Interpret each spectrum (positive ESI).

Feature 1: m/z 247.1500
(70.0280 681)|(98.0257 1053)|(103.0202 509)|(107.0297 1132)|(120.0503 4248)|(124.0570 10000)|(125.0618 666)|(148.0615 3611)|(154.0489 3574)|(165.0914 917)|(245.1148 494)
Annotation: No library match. Formula: undetermined. Retention 6.1 min.

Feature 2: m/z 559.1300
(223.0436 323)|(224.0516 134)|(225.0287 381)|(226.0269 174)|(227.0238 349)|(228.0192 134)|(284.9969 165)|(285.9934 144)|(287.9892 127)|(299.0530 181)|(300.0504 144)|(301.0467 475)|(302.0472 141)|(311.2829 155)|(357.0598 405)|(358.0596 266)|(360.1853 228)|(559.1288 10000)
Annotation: Best ion formula, uncertain: C26H25ClN6NaO3S+. A better scan would help confirm this. Retention 6.2 min.
Ranked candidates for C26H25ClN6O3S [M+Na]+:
  N#CCCN(C1CCCC1)S(=O)(=O)c1ccc(Nc2ncc3c(n2)-c2ccc(Cl)cc2NC(=O)C3)cc1 (0.08)
  [C-]#[N+]CCN(C1CCCC1)S(=O)(=O)c1ccc(Nc2ncc3c(n2)-c2ccc(Cl)cc2NC(=O)C3)cc1 (0.03)
  none of these (0.89)
Fragment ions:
  559.1288 C26H25ClN6NaO3S+ (precursor)
  300.0504 C13H12ClN3NaO2+
  287.9892 C9H4ClN5NaO3+

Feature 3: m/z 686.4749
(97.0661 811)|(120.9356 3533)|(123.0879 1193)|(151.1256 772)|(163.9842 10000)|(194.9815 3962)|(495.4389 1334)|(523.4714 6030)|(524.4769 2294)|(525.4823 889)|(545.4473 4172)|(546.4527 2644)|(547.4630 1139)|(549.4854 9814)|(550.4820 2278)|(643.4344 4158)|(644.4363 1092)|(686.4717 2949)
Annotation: Likely the lipid PE 30:0 (C35H70NO8P, [M+Na]+). Another ion of the same compound would help confirm this. Retention 6.4 min.
Fragment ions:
  686.4717 C35H70NNaO8P+ (precursor)
  549.4854 C33H66NaO4+
  546.4527 C34H60NO4+
  495.4389 C29H60NaO4+

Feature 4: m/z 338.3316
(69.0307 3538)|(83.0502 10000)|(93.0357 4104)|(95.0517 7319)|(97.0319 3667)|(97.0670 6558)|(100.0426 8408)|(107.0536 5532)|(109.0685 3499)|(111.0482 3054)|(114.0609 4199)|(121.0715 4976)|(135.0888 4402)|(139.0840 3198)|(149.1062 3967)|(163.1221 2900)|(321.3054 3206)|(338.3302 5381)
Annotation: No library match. Formula: undetermined. Neutral losses: NH3 to 321.3054. Retention 6.8 min.

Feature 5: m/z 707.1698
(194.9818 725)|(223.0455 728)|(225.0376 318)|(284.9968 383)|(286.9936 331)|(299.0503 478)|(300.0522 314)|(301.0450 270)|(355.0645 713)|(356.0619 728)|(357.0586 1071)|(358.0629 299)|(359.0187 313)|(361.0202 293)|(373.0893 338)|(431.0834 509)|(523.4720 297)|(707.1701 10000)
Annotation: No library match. Ranked ion formulas (unconfirmed): C30H35N4O12S2+ (96% of fragment height). Retention 6.9 min.

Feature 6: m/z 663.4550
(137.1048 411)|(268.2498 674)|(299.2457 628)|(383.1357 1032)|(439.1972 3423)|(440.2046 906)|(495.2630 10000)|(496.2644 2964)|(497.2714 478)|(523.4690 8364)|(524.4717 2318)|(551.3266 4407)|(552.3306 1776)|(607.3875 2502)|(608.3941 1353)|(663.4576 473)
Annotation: The ion is C42H64O4P+. A better scan would help confirm this. Some main peaks are unassigned, so the spectrum may be mixed. Retention 7.1 min.

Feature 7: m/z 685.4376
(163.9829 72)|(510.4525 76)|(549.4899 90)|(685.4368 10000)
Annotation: Best ion formula, uncertain: C37H67O7P2+. A better scan would help confirm this. Retention 7.3 min.

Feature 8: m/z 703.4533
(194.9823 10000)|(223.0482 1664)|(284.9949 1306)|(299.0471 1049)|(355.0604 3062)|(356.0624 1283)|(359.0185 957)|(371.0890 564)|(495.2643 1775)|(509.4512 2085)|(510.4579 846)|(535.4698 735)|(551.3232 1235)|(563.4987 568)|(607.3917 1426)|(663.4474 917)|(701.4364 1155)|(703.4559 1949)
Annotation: Best ion formula, uncertain: C35H69NaO10P+. Another ion of the same compound would help confirm this. Retention 7.4 min.

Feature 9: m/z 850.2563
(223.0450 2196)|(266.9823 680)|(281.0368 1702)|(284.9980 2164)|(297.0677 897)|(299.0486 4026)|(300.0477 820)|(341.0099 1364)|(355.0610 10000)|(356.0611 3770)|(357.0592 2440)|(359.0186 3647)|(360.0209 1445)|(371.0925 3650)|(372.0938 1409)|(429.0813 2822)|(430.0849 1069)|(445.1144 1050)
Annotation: Best ion formula, uncertain: C42H44NO18+. Another ion of the same compound would help confirm this. Retention 7.6 min.
Fragment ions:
  445.1144 C22H21O10+
  429.0813 C21H17O10+
  371.0925 C23H15O5+
  356.0611 C14H14NO10+
  281.0368 C8H11NO10+•
  266.9823 C3H7O14+
  223.0450 C7H11O8+

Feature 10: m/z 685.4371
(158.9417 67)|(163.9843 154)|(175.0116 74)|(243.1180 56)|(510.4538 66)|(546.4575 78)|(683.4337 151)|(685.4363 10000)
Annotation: The ion is C42H63NaO4P+. Another ion of the same compound would help confirm this. Retention 8.2 min.

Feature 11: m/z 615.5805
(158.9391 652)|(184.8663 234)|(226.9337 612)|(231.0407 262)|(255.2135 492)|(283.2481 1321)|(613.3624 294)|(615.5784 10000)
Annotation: Reads as inorganic or metal-containing ion. A better scan would help confirm this. Retention 9.0 min.

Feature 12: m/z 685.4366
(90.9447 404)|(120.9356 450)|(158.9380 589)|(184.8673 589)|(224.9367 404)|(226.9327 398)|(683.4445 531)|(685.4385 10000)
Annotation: Best ion formula, uncertain: C42H63NaO4P+. Another ion of the same compound would help confirm this. Retention 9.1 min.

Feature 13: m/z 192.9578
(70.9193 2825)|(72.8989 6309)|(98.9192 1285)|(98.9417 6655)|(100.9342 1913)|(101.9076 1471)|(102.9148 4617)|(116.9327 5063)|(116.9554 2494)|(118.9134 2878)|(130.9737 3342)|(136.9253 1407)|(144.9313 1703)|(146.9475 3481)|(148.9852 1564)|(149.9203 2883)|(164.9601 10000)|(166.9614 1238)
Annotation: Reads as inorganic or metal-containing ion. Retention 9.5 min.

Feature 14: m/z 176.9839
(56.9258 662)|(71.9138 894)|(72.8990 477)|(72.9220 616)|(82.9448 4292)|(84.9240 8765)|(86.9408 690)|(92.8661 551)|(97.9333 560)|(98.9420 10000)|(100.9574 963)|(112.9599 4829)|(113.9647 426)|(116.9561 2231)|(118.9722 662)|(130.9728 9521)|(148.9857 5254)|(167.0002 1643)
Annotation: Reads as inorganic or metal-containing ion. Retention 9.5 min.

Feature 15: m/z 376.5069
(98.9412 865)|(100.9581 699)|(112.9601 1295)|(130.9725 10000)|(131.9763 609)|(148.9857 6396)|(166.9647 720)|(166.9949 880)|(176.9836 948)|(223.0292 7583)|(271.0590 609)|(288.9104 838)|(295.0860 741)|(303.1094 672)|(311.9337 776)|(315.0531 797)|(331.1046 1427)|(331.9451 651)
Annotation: Reads as inorganic or metal-containing ion. A better scan would help confirm this. Retention 9.6 min.

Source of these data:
Sample origin: Staphylococcus sp.
Acquired on: impact HD
Preparation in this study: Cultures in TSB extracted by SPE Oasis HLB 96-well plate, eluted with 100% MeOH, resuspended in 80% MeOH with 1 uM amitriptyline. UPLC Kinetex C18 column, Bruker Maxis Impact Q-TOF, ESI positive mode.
Run details: extract: SPE HLB, 100% MeOH elution; setting: human skin isolate; medium: TSB; material: culture extract of skin isolate
Title: Human Skin Microbiome Isolates
Keywords: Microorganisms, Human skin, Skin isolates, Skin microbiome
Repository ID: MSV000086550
